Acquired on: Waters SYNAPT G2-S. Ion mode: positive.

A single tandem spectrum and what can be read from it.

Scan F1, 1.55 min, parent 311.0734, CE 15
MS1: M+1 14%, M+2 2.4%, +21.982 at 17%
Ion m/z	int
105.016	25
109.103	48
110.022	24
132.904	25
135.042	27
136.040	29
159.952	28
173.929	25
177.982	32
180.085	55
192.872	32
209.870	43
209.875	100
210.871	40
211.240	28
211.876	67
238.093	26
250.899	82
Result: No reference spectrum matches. No confident formula. Losses from the precursor: C6H8O6 to 135.042. Low-mass fragments fit 109.103 C8H13+.
